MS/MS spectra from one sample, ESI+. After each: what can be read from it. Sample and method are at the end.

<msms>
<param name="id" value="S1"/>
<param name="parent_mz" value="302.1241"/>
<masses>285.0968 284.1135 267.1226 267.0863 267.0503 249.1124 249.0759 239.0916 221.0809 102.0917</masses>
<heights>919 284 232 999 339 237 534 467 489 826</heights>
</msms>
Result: Ion formula probably C13H20NO7+. Estimated probability 0.67. RT 2.7 min.
Fragment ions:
  221.0809 C12H13O4+ (CH7NO3 lost)
  239.0916 C12H15O5+ (CH5NO2 lost)
  249.0759 C13H13O5+ (2 H2O + NH3 lost)
  267.0863 C13H15O6+ (H2O + NH3 lost)
  284.1135 C13H18NO6+ (H2O lost)
  285.0968 C13H17O7+ (NH3 lost)

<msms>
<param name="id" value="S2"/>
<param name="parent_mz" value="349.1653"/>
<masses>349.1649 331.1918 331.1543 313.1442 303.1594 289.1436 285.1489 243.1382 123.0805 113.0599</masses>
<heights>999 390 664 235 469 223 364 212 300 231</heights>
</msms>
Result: Likely formula C19H24O6 ([M+H]+, ion C19H25O6+). Estimated probability 0.82. RT 4.6 min.
Fragment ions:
  113.0599 C6H9O2+
  123.0805 C8H11O+
  243.1382 C16H19O2+ (C3H6O4 lost)
  285.1489 C18H21O3+ (CH2O2 + H2O lost)
  289.1436 C17H21O4+ (C2H4O2 lost)
  303.1594 C18H23O4+ (CH2O2 lost)
  313.1442 C19H21O4+ (2 H2O lost)
  331.1543 C19H23O5+ (H2O lost)
  349.1649 C19H25O6+ precursor

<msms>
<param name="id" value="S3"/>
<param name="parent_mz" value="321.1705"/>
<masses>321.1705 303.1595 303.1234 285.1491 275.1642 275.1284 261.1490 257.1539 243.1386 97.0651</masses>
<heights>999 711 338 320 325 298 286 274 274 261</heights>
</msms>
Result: Likely formula C18H24O5 ([M+H]+, ion C18H25O5+). Estimated probability 0.85. RT 4.6 min.
Fragment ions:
  97.0651 C6H9O+
  243.1386 C16H19O2+ (C2H6O3 lost)
  257.1539 C17H21O2+ (CH2O2 + H2O lost)
  261.1490 C16H21O3+ (C2H4O2 lost)
  275.1284 C16H19O4+ (C2H6O lost)
  275.1642 C17H23O3+ (CH2O2 lost)
  285.1491 C18H21O3+ (2 H2O lost)
  303.1595 C18H23O4+ (H2O lost)
  321.1705 C18H25O5+ precursor

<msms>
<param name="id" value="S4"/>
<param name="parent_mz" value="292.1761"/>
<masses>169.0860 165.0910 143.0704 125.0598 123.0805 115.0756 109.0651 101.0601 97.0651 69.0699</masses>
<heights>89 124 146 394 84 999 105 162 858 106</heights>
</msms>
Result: Likely formula C13H22O6 ([M+NH4]+, ion C13H26NO6+). Estimated probability 0.87. RT 4.7 min.
Fragment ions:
  69.0699 C5H9+
  97.0651 C6H9O+ (C7H17NO5 lost)
  101.0601 C5H9O2+ (C8H17NO4 lost)
  109.0651 C7H9O+ (C6H17NO5 lost)
  115.0756 C6H11O2+ (C7H15NO4 lost)
  123.0805 C8H11O+ (C5H15NO5 lost)
  125.0598 C7H9O2+ (C6H17NO4 lost)
  143.0704 C7H11O3+ (C6H15NO3 lost)
  165.0910 C10H13O2+ (C3H13NO4 lost)

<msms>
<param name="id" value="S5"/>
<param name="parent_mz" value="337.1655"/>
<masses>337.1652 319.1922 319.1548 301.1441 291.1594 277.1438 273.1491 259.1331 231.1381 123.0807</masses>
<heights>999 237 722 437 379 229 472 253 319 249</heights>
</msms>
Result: Likely formula C18H24O6 ([M+H]+, ion C18H25O6+). Estimated probability 0.83. RT 4.6 min.
Fragment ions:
  123.0807 C8H11O+
  231.1381 C15H19O2+ (C3H6O4 lost)
  259.1331 C16H19O3+ (C2H6O3 lost)
  273.1491 C17H21O3+ (CH2O2 + H2O lost)
  277.1438 C16H21O4+ (C2H4O2 lost)
  291.1594 C17H23O4+ (CH2O2 lost)
  301.1441 C18H21O4+ (2 H2O lost)
  319.1548 C18H23O5+ (H2O lost)
  337.1652 C18H25O6+ precursor

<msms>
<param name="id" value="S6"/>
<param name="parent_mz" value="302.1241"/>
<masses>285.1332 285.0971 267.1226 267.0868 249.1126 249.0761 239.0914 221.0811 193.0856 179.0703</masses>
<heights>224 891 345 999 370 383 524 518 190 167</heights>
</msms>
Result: Ion formula probably C13H20NO7+. Estimated probability 0.67. RT 3.0 min.
Fragment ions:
  179.0703 C10H11O3+ (C3H9NO4 lost)
  193.0856 C11H13O3+ (C2H7NO4 lost)
  221.0811 C12H13O4+ (CH7NO3 lost)
  239.0914 C12H15O5+ (CH5NO2 lost)
  249.0761 C13H13O5+ (2 H2O + NH3 lost)
  267.0868 C13H15O6+ (H2O + NH3 lost)
  285.0971 C13H17O7+ (NH3 lost)

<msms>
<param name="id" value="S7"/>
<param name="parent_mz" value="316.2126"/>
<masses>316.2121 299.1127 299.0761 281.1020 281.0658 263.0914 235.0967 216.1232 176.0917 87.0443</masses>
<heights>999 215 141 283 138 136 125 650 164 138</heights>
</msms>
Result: Ion formula probably C16H30NO5+. RT 2.9 min.

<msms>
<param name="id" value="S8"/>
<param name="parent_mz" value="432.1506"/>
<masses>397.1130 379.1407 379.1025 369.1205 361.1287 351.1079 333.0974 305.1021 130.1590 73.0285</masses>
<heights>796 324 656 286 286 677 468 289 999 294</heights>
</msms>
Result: Ion formula probably C19H22N5O7+. Estimated probability 0.53. RT 3.0 min.
Fragment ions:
  73.0285 C3H5O2+
  351.1079 C18H15N4O4+ (CH7NO3 lost)
  369.1205 C18H17N4O5+ (CH5NO2 lost)
  379.1025 C19H15N4O5+ (2 H2O + NH3 lost)
  397.1130 C19H17N4O6+ (H2O + NH3 lost)

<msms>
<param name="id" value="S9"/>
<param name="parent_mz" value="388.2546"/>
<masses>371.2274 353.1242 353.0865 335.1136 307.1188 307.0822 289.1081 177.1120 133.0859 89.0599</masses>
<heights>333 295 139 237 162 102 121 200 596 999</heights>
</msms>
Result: Tentatively Octaethylene glycol, OCCOCCOCCOCCOCCOCCOCCOCCO (C16H34O9, [M+NH4]+). Likely class: Organooxygen compounds. Estimated probability 0.60. RT 3.3 min.
Ranked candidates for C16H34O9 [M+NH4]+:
  Octaethylene glycol, OCCOCCOCCOCCOCCOCCOCCOCCO (60%)
  not listed (40%)
Fragment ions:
  89.0599 C4H9O2+
  133.0859 C6H13O3+
  177.1120 C8H17O4+
  371.2274 C16H35O9+ (NH3 lost)

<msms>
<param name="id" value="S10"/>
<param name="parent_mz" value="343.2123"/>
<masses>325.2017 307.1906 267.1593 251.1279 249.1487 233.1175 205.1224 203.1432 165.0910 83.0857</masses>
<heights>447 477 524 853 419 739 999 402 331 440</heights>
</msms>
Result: Ion formula probably C18H31O6+. Estimated probability 0.81. RT 4.4 min.
Fragment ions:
  83.0857 C6H11+
  165.0910 C10H13O2+ (C8H18O4 lost)
  249.1487 C15H21O3+ (C3H10O3 lost)
  267.1593 C15H23O4+ (C3H8O2 lost)
  307.1906 C18H27O4+ (2 H2O lost)
  325.2017 C18H29O5+ (H2O lost)

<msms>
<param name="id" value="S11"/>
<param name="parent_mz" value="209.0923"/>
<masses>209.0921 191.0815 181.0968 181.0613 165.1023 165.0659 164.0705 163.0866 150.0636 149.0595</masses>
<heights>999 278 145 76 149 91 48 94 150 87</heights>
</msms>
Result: Likely formula C10H12N2O3 ([M+H]+, ion C10H13N2O3+). Estimated probability 0.84. RT 2.3 min.
Ranked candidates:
  Porphobilinogen, NCc1[nH]cc(CCC(=O)O)c1CC(=O)O as [M+H-H2O]+ (13%)
  3-(2-butyl-5-oxoimidazol-4-yl)prop-2-enoic acid, CCCCC1=NC(=O)C(C=CC(=O)O)=N1 as [M+H]+ (3%)
  not listed (84%)
Fragment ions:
  149.0595 C9H9O2+ (CH4N2O lost)
  163.0866 C9H11N2O+ (CH2O2 lost)
  164.0705 C9H10NO2+ (CH3NO lost)
  165.0659 C8H9N2O2+ (C2H4O lost)
  165.1023 C9H13N2O+ (CO2 lost)
  181.0613 C8H9N2O3+ (C2H4 lost)
  181.0968 C9H13N2O2+ (CO lost)
  191.0815 C10H11N2O2+ (H2O lost)
  209.0921 C10H13N2O3+ precursor

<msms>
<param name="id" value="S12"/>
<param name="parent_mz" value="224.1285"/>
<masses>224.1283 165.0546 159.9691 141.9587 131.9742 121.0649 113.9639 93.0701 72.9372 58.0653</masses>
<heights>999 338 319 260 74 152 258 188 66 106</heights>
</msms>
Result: Ion formula C12H18NO3+; adduct and structure open. A better scan would help confirm this. RT 4.5 min.

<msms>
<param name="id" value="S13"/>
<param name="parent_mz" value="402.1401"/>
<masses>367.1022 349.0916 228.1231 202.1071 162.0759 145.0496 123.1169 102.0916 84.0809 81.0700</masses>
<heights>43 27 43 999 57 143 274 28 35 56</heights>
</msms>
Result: Ion formula probably C17H24NO10+. Estimated probability 0.70. RT 2.9 min.
Fragment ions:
  81.0700 C6H9+
  123.1169 C9H15+
  145.0496 C6H9O4+
  162.0759 C6H12NO4+
  202.1071 C9H16NO4+
  228.1231 C11H18NO4+ (C6H6O6 lost)
  367.1022 C17H19O9+ (H2O + NH3 lost)

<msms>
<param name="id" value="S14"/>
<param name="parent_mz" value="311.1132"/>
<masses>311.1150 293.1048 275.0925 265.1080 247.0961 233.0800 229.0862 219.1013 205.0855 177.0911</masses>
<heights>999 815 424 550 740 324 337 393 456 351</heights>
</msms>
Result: Likely formula C15H18O7 ([M+H]+, ion C15H19O7+). Estimated probability 0.76. RT 3.1 min.
Fragment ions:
  177.0911 C11H13O2+ (C4H6O5 lost)
  205.0855 C12H13O3+ (C3H6O4 lost)
  219.1013 C13H15O3+ (C2H4O4 lost)
  229.0862 C14H13O3+ (CH6O4 lost)
  233.0800 C13H13O4+ (C2H6O3 lost)
  247.0961 C14H15O4+ (CH2O2 + H2O lost)
  265.1080 C14H17O5+ (CH2O2 lost)
  275.0925 C15H15O5+ (2 H2O lost)
  311.1150 C15H19O7+ precursor

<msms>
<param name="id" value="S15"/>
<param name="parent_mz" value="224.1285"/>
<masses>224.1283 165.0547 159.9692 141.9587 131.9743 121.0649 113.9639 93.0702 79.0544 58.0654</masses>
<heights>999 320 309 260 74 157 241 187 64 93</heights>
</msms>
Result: Ion formula C12H18NO3+; adduct and structure open. A better scan would help confirm this. RT 4.4 min.

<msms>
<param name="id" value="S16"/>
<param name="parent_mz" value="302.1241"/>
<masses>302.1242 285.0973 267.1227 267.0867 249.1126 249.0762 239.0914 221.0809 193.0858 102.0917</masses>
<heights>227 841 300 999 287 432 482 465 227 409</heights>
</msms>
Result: Ion formula probably C13H20NO7+. Estimated probability 0.67. RT 2.9 min.
Fragment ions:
  193.0858 C11H13O3+ (C2H7NO4 lost)
  221.0809 C12H13O4+ (CH7NO3 lost)
  239.0914 C12H15O5+ (CH5NO2 lost)
  249.0762 C13H13O5+ (2 H2O + NH3 lost)
  267.0867 C13H15O6+ (H2O + NH3 lost)
  285.0973 C13H17O7+ (NH3 lost)
  302.1242 C13H20NO7+ precursor

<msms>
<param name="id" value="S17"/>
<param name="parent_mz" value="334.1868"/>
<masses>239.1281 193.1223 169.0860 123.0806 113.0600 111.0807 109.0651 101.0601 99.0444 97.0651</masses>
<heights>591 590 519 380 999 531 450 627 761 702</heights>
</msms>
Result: Ion formula probably C15H28NO7+. Estimated probability 0.57. RT 4.1 min.
Fragment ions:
  97.0651 C6H9O+
  99.0444 C5H7O2+
  101.0601 C5H9O2+
  109.0651 C7H9O+
  111.0807 C7H11O+
  113.0600 C6H9O2+
  123.0806 C8H11O+
  169.0860 C9H13O3+ (C6H15NO4 lost)
  193.1223 C12H17O2+ (C3H11NO5 lost)
  239.1281 C13H19O4+ (C2H9NO3 lost)

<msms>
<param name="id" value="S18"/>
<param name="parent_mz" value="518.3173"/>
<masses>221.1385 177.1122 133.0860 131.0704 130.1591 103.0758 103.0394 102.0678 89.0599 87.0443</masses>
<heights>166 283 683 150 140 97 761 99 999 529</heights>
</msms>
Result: Likely formula C22H44O12 ([M+NH4]+, ion C22H48NO12+). Estimated probability 0.89. RT 4.2 min.
Ranked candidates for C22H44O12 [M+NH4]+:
  CCOC(=O)COCCOCCOCCOCCOCCOCCOCCOCCOCCO (in silico) (20%)
  COC(=O)CCOCCOCCOCCOCCOCCOCCOCCOCCOCCO (3%)
  not listed (77%)
Fragment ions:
  87.0443 C4H7O2+
  89.0599 C4H9O2+
  103.0394 C4H7O3+
  103.0758 C5H11O2+
  131.0704 C6H11O3+
  133.0860 C6H13O3+
  177.1122 C8H17O4+
  221.1385 C10H21O5+

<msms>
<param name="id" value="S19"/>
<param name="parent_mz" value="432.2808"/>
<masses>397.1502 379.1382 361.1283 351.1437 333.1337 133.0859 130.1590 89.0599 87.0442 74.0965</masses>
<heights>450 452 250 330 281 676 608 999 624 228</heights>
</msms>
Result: Ion formula probably C18H42NO10+. Estimated probability 0.54. RT 3.7 min.
Fragment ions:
  74.0965 C4H12N+
  87.0442 C4H7O2+
  89.0599 C4H9O2+
  130.1590 C8H20N+
  133.0859 C6H13O3+

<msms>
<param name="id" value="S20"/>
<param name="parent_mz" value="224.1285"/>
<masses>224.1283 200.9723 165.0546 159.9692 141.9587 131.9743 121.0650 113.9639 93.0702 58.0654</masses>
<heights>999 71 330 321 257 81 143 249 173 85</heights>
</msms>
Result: Ion formula C12H18NO3+; adduct and structure open. A better scan would help confirm this. RT 4.7 min.

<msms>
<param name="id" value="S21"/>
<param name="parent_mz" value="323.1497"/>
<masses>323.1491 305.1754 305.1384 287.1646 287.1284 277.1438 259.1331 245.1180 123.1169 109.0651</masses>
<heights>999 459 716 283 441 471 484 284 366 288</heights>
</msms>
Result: Likely formula C17H22O6 ([M+H]+, ion C17H23O6+). Estimated probability 0.83. RT 4.6 min.
Fragment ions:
  109.0651 C7H9O+
  123.1169 C9H15+
  245.1180 C15H17O3+ (C2H6O3 lost)
  259.1331 C16H19O3+ (CH2O2 + H2O lost)
  277.1438 C16H21O4+ (CH2O2 lost)
  287.1284 C17H19O4+ (2 H2O lost)
  305.1384 C17H21O5+ (H2O lost)
  323.1491 C17H23O6+ precursor

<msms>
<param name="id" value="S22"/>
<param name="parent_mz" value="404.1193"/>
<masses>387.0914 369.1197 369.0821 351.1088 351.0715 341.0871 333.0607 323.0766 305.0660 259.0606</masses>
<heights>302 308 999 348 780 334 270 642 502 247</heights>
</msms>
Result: Reads as metal adduct ion. Estimated probability 0.65. RT 2.6 min.

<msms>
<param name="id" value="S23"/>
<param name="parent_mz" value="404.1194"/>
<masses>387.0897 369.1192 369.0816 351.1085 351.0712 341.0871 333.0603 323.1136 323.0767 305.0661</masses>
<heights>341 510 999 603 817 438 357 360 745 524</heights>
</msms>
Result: Likely formula C16H18O11 ([M+NH4]+, ion C16H22NO11+). Estimated probability 0.88. RT 2.7 min.
Fragment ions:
  305.0661 C15H13O7+ (CH9NO4 lost)
  323.0767 C15H15O8+ (CH7NO3 lost)
  333.0603 C16H13O8+ (H9NO3 lost)
  341.0871 C15H17O9+ (CH5NO2 lost)
  351.0712 C16H15O9+ (2 H2O + NH3 lost)
  369.0816 C16H17O10+ (H2O + NH3 lost)
  387.0897 C16H19O11+ (NH3 lost)

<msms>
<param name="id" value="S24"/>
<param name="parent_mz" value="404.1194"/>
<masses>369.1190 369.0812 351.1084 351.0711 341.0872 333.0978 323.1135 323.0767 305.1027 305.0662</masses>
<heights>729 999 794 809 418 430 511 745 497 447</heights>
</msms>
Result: Likely formula C16H18O11 ([M+NH4]+, ion C16H22NO11+). Estimated probability 0.87. RT 2.8 min.
Fragment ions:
  305.0662 C15H13O7+ (CH9NO4 lost)
  323.0767 C15H15O8+ (CH7NO3 lost)
  341.0872 C15H17O9+ (CH5NO2 lost)
  351.0711 C16H15O9+ (2 H2O + NH3 lost)
  369.0812 C16H17O10+ (H2O + NH3 lost)

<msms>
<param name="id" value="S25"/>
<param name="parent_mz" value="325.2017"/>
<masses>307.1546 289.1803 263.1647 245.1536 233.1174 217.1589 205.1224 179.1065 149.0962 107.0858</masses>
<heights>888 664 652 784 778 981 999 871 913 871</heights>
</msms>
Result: Likely formula C18H28O5 ([M+H]+, ion C18H29O5+). Estimated probability 0.81. RT 4.3 min.
Fragment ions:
  107.0858 C8H11+
  149.0962 C10H13O+ (C8H16O4 lost)
  179.1065 C11H15O2+ (C7H14O3 lost)
  205.1224 C13H17O2+ (C5H12O3 lost)
  217.1589 C15H21O+ (C3H8O4 lost)
  245.1536 C16H21O2+ (C2H8O3 lost)
  263.1647 C16H23O3+ (C2H6O2 lost)
  289.1803 C18H25O3+ (2 H2O lost)

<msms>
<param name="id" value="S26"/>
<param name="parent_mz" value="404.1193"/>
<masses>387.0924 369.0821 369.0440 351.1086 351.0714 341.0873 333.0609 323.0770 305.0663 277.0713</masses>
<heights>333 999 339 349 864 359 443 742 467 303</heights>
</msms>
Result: Reads as metal adduct ion. Estimated probability 0.65. RT 2.4 min.

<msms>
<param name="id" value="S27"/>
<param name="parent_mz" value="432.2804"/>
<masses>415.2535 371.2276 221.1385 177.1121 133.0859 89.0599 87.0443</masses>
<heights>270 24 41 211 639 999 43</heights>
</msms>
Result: Likely Nonaethylene glycol, OCCOCCOCCOCCOCCOCCOCCOCCOCCO (C18H38O10, [M+NH4]+). Estimated probability 0.88. RT 3.3 min.
Ranked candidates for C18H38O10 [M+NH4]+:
  Nonaethylene glycol, OCCOCCOCCOCCOCCOCCOCCOCCOCCO (88%)
  not listed (12%)
Fragment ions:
  87.0443 C4H7O2+
  89.0599 C4H9O2+
  133.0859 C6H13O3+
  177.1121 C8H17O4+
  221.1385 C10H21O5+
  415.2535 C18H39O10+ (NH3 lost)

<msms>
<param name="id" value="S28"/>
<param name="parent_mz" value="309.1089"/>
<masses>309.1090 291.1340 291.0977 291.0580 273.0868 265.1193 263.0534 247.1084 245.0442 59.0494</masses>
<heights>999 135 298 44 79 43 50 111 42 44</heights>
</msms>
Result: Likely formula C14H16N2O6 ([M+H]+, ion C14H17N2O6+). Estimated probability 0.86. RT 2.5 min.
Fragment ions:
  59.0494 C3H7O+
  245.0442 C13H9O5+ (CH8N2O lost)
  247.1084 C13H15N2O3+ (CH2O3 lost)
  263.0534 C13H11O6+ (CH6N2 lost)
  265.1193 C13H17N2O4+ (CO2 lost)
  273.0868 C14H13N2O4+ (2 H2O lost)
  291.0977 C14H15N2O5+ (H2O lost)
  309.1090 C14H17N2O6+ precursor

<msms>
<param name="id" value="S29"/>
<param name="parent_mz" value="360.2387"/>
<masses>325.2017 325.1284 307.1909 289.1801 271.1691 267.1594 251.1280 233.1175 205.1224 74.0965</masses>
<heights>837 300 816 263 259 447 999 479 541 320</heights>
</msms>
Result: Ion formula C18H34NO6+; adduct and structure open. Estimated probability 1.00. RT 4.3 min.
Fragment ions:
  267.1594 C15H23O4+ (C3H11NO2 lost)
  271.1691 C18H23O2+ (H11NO4 lost)
  289.1801 C18H25O3+ (H9NO3 lost)
  307.1909 C18H27O4+ (2 H2O + NH3 lost)
  325.2017 C18H29O5+ (H2O + NH3 lost)

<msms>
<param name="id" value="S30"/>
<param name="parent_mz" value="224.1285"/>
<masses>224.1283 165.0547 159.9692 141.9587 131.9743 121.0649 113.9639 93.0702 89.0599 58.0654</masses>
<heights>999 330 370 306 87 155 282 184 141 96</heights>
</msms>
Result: Ion formula C12H18NO3+; adduct and structure open. RT 4.3 min.

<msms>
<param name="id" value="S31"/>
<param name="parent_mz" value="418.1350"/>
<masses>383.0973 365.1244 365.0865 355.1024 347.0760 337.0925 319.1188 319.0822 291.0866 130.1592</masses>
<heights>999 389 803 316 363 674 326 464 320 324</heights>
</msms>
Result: Ion formula probably C17H24NO11+. Estimated probability 0.85. RT 2.9 min.
Fragment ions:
  291.0866 C15H15O6+ (C2H9NO5 lost)
  319.0822 C16H15O7+ (CH9NO4 lost)
  337.0925 C16H17O8+ (CH7NO3 lost)
  347.0760 C17H15O8+ (H9NO3 lost)
  355.1024 C16H19O9+ (CH5NO2 lost)
  365.0865 C17H17O9+ (2 H2O + NH3 lost)
  383.0973 C17H19O10+ (H2O + NH3 lost)

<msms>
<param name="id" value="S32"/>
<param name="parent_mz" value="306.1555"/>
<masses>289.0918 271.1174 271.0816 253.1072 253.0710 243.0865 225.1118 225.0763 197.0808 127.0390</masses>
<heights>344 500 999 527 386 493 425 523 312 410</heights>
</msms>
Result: Likely formula C13H20O7 ([M+NH4]+, ion C13H24NO7+). Estimated probability 0.90. RT 3.1 min.
Fragment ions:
  127.0390 C6H7O3+ (C7H17NO4 lost)
  197.0808 C10H13O4+ (C3H11NO3 lost)
  225.0763 C11H13O5+ (C2H11NO2 lost)
  225.1118 C12H17O4+ (CH7NO3 lost)
  243.0865 C11H15O6+ (C2H9NO lost)
  253.1072 C13H17O5+ (2 H2O + NH3 lost)
  271.1174 C13H19O6+ (H2O + NH3 lost)

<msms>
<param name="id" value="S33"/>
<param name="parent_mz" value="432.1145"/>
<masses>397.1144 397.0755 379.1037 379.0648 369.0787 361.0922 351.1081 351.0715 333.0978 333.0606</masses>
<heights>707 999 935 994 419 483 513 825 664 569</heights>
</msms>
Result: Likely formula C17H18O12 ([M+NH4]+, ion C17H22NO12+). Estimated probability 0.88. RT 2.7 min.
Fragment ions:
  333.0606 C16H13O8+ (CH9NO4 lost)
  351.0715 C16H15O9+ (CH7NO3 lost)
  379.0648 C17H15O10+ (2 H2O + NH3 lost)
  397.0755 C17H17O11+ (H2O + NH3 lost)

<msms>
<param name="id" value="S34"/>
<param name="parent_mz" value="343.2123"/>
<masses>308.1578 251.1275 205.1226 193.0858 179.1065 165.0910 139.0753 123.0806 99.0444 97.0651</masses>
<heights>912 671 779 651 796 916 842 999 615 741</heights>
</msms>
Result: Likely formula C18H30O6 ([M+H]+, ion C18H31O6+). Estimated probability 0.83. RT 4.5 min.
Fragment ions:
  97.0651 C6H9O+
  99.0444 C5H7O2+
  123.0806 C8H11O+
  139.0753 C8H11O2+
  165.0910 C10H13O2+ (C8H18O4 lost)
  179.1065 C11H15O2+ (C7H16O4 lost)

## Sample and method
Study organism: Cyanobacteria
Mass spectrometer: Q Exactive
Preparation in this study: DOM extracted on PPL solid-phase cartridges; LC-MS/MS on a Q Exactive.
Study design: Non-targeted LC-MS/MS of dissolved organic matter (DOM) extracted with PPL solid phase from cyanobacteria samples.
Extract: PPL solid phase extraction
Material: dissolved organic matter PPL extract
Study: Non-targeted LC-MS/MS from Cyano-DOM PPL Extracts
